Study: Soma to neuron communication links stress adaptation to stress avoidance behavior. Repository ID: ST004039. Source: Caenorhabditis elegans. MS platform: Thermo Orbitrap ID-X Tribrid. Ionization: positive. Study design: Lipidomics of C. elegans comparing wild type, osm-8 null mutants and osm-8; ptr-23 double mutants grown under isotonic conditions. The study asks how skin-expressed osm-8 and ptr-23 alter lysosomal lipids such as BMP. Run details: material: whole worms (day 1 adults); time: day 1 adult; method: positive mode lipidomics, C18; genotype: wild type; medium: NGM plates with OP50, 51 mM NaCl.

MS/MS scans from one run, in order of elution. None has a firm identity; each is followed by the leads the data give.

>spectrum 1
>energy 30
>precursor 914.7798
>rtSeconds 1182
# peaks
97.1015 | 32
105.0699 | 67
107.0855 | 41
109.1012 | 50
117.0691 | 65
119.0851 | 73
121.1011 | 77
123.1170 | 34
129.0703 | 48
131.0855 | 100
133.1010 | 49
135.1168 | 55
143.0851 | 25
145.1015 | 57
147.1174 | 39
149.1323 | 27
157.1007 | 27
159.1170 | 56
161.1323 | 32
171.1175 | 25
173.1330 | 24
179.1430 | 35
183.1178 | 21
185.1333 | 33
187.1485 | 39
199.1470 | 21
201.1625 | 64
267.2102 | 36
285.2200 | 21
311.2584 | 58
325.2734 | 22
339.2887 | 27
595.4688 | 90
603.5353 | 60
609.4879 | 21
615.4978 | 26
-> Ion formula probably C57H104NO7+. The spectrum may be mixed.
Peak formulas, by exact mass: 97.1015 C7H13+ | 105.0699 C8H9+ | 107.0855 C8H11+ | 109.1012 C8H13+ | 117.0691 C9H9+ | 119.0851 C9H11+ | 121.1011 C9H13+ | 123.1170 C9H15+ | 129.0703 C10H9+ | 131.0855 C10H11+ | 133.1010 C10H13+ | 135.1168 C10H15+ | 143.0851 C11H11+ | 145.1015 C11H13+ | 147.1174 C11H15+ | 149.1323 C11H17+ | 157.1007 C12H13+ | 159.1170 C12H15+ | 161.1323 C12H17+ | 173.1330 C13H17+ | 179.1430 C12H19O+ | 187.1485 C14H19+ | 199.1470 C15H19+ | 201.1625 C15H21+ | 267.2102 C20H27+ | 285.2200 C20H29O+ | 325.2734 C20H37O3+ | 339.2887 C21H39O3+ | 615.4978 C39H67O5+

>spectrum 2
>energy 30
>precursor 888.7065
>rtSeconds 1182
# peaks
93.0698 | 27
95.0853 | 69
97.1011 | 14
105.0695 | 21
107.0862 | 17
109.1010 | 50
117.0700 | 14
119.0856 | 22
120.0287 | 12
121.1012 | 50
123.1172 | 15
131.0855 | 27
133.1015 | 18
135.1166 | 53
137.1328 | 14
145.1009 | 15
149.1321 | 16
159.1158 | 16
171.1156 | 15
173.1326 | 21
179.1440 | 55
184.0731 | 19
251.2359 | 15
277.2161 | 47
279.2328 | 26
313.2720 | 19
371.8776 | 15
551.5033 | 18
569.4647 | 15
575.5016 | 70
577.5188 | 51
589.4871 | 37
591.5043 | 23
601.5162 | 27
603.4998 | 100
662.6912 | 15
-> Ion formula probably C57H94NO6+. The spectrum may be mixed.
Peak formulas, by exact mass: 93.0698 C7H9+ | 95.0853 C7H11+ | 97.1011 C7H13+ | 105.0695 C8H9+ | 107.0862 C8H11+ | 109.1010 C8H13+ | 117.0700 C9H9+ | 119.0856 C9H11+ | 121.1012 C9H13+ | 123.1172 C9H15+ | 131.0855 C10H11+ | 133.1015 C10H13+ | 135.1166 C10H15+ | 137.1328 C10H17+ | 145.1009 C11H13+ | 149.1321 C11H17+ | 159.1158 C12H15+ | 171.1156 C13H15+ | 173.1326 C13H17+ | 184.0731 C9H12O4+• | 251.2359 C17H31O+ | 277.2161 C18H29O2+ | 313.2720 C19H37O3+ | 551.5033 C35H67O4+ | 575.5016 C37H67O4+ | 577.5188 C37H69O4+ | 601.5162 C39H69O4+ | 603.4998 C41H65NO2+•

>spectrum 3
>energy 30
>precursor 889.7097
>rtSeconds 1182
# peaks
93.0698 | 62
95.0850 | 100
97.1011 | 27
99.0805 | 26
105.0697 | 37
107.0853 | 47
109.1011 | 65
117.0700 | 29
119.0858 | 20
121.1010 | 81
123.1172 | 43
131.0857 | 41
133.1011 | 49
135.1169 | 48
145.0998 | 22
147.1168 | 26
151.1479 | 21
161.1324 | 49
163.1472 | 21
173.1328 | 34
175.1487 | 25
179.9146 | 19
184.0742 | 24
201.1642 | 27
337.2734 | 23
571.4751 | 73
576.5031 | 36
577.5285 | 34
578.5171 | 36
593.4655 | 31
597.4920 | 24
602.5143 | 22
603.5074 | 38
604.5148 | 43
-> Ion formula probably C57H94NO6+. The selected precursor is its M+1 isotope peak. The spectrum may be mixed.

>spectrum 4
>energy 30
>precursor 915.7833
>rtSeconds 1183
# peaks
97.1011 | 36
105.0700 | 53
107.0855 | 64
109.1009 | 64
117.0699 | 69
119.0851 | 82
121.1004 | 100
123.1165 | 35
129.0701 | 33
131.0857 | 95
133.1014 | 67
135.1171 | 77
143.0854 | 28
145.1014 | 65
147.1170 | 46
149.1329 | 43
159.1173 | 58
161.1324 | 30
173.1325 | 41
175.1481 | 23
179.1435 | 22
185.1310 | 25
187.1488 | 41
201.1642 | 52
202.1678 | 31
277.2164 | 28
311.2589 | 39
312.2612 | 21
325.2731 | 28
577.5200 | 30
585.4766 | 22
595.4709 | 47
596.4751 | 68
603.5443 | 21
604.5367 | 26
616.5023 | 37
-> Ion formula probably C57H104NO7+. The selected precursor is its M+1 isotope peak. The spectrum may be mixed.

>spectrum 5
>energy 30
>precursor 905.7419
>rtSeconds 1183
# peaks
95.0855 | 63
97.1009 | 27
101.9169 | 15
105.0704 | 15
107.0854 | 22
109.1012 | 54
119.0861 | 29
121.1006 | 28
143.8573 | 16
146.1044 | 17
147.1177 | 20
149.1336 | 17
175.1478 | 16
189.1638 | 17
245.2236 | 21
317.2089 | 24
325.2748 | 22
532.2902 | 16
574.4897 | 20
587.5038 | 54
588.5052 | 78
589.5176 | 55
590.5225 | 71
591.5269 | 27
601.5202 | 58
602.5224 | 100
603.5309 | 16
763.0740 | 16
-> Composition C58H98NO6+; not identified further. The selected precursor is its M+1 isotope peak. The spectrum may be mixed.

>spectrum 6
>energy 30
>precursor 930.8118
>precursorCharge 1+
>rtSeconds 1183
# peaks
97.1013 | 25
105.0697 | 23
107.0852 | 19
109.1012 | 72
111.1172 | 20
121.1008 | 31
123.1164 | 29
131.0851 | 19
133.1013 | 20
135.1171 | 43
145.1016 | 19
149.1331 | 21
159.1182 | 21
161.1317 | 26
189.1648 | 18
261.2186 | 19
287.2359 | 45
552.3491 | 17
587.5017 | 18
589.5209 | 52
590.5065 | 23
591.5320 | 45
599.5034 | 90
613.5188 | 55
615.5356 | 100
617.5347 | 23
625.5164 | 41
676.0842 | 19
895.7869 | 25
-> Composition C58H108NO7+; not identified further.
Peak formulas, by exact mass: 97.1013 C7H13+ | 105.0697 C8H9+ | 107.0852 C8H11+ | 109.1012 C8H13+ | 111.1172 C8H15+ | 121.1008 C9H13+ | 123.1164 C9H15+ | 131.0851 C10H11+ | 133.1013 C10H13+ | 135.1171 C10H15+ | 145.1016 C11H13+ | 149.1331 C11H17+ | 161.1317 C12H17+ | 287.2359 C20H31O+ | 587.5017 C38H67O4+ | 591.5320 C38H71O4+ | 599.5034 C39H67O4+ | 613.5188 C40H69O4+ | 617.5347 C36H73O7+

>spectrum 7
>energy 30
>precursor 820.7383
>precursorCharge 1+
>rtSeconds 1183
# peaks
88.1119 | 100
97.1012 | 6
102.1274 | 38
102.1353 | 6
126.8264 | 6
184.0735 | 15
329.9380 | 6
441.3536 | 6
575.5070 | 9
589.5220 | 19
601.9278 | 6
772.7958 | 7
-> Ion formula probably C51H98NO6+.
Peak formulas, by exact mass: 97.1012 C7H13+ | 184.0735 C9H12O4+•

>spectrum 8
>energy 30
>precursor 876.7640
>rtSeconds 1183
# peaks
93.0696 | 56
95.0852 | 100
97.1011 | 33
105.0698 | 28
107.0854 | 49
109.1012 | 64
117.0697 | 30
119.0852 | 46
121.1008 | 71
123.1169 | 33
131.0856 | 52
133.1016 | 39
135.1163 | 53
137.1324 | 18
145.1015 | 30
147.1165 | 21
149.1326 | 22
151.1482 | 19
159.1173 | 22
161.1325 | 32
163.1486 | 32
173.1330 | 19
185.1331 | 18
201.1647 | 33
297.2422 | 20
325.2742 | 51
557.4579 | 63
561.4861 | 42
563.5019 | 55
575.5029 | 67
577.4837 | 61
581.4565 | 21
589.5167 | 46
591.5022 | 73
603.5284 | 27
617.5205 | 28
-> Composition C54H102NO7+; not identified further. Class: Glycerolipids. A better scan would help confirm this. The spectrum may be mixed.
Peak formulas, by exact mass: 93.0696 C7H9+ | 95.0852 C7H11+ | 97.1011 C7H13+ | 105.0698 C8H9+ | 107.0854 C8H11+ | 109.1012 C8H13+ | 117.0697 C9H9+ | 119.0852 C9H11+ | 121.1008 C9H13+ | 123.1169 C9H15+ | 131.0856 C10H11+ | 133.1016 C10H13+ | 135.1163 C10H15+ | 137.1324 C10H17+ | 145.1015 C11H13+ | 147.1165 C11H15+ | 149.1326 C11H17+ | 151.1482 C11H19+ | 159.1173 C12H15+ | 161.1325 C12H17+ | 163.1486 C12H19+ | 173.1330 C13H17+ | 297.2422 C18H33O3+ | 561.4861 C36H65O4+ | 563.5019 C36H67O4+ | 575.5029 C37H67O4+ | 589.5167 C38H69O4+

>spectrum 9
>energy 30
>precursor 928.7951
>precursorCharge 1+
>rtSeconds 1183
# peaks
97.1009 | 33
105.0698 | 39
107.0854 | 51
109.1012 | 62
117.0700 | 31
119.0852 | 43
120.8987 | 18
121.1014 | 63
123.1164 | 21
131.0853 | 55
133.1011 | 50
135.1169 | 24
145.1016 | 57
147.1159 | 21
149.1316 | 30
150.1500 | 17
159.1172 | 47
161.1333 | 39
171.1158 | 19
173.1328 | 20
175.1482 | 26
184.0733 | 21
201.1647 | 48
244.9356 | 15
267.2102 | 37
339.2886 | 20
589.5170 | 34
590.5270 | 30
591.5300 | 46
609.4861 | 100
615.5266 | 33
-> Low-mass fragments fit 135.1169 C10H15+, 133.1011 C10H13+, 131.0853 C10H11+, 123.1164 C9H15+, 119.0852 C9H11+, 117.0700 C9H9+, 109.1012 C8H13+, 107.0854 C8H11+, 105.0698 C8H9+, 97.1009 C7H13+. The spectrum may be mixed.

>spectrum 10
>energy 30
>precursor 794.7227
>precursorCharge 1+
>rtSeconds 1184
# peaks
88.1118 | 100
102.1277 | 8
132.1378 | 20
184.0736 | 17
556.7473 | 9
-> Ion formula probably C49H96NO6+.
Peak formulas, by exact mass: 88.1118 C5H14N+ | 102.1277 C6H16N+ | 132.1378 C7H18NO+ | 184.0736 C9H12O4+•

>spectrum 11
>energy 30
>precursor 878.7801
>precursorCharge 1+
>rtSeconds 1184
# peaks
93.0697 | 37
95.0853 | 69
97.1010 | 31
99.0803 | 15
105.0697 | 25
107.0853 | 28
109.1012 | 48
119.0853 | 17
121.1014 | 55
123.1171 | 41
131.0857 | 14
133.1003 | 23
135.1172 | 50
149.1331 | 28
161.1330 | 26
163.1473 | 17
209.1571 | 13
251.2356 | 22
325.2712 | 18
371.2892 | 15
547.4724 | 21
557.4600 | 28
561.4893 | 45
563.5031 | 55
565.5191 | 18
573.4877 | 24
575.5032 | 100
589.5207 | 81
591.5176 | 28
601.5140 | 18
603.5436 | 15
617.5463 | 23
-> Ion formula probably C54H104NO7+.
Peak formulas, by exact mass: 93.0697 C7H9+ | 95.0853 C7H11+ | 97.1010 C7H13+ | 99.0803 C6H11O+ | 105.0697 C8H9+ | 107.0853 C8H11+ | 109.1012 C8H13+ | 119.0853 C9H11+ | 121.1014 C9H13+ | 123.1171 C9H15+ | 131.0857 C10H11+ | 133.1003 C10H13+ | 135.1172 C10H15+ | 149.1331 C11H17+ | 161.1330 C12H17+ | 163.1473 C12H19+ | 251.2356 C17H31O+ | 547.4724 C35H63O4+ | 563.5031 C36H67O4+ | 565.5191 C36H69O4+ | 575.5032 C37H67O4+ | 591.5176 C34H71O7+

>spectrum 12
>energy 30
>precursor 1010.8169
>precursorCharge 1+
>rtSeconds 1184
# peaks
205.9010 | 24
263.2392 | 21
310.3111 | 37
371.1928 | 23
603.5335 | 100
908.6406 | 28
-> Composition C59H113NO9P+; not identified further. A better scan would help confirm this.

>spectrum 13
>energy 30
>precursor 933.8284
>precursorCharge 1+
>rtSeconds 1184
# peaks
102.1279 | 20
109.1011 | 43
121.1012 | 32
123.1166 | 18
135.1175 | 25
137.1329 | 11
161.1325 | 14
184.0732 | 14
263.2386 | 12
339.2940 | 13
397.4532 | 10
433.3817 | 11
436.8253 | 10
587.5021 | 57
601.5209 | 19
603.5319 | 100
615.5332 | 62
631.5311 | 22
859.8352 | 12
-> Low-mass fragments fit 161.1325 C12H17+, 123.1166 C9H15+, 121.1012 C9H13+, 109.1011 C8H13+, 102.1279 C6H16N+.

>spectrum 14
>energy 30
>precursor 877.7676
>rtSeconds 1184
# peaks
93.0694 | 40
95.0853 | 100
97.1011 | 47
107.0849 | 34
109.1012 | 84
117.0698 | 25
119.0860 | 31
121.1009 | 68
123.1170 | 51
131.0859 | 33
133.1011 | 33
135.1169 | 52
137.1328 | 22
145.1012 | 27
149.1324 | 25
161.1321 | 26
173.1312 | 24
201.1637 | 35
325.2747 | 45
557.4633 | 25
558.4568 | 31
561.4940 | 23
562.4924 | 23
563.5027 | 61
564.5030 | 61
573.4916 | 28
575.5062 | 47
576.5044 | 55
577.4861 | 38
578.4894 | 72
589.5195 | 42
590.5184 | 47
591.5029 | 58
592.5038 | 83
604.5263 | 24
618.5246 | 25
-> Composition C54H102NO7+; not identified further. The selected precursor is its M+1 isotope peak. The spectrum may be mixed.

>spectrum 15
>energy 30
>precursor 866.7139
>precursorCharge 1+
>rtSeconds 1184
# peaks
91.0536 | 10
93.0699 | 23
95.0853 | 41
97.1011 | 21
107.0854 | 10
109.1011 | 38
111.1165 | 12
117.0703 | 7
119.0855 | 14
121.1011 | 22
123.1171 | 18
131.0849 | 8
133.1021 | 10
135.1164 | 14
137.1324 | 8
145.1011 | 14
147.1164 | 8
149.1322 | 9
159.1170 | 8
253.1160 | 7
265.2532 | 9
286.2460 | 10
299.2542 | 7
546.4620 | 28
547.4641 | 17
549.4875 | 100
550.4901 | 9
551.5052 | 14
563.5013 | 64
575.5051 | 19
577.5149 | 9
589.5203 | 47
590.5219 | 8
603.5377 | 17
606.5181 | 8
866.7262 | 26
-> Ion formula probably C55H94NO6+. The selected precursor is its M+2 isotope peak.
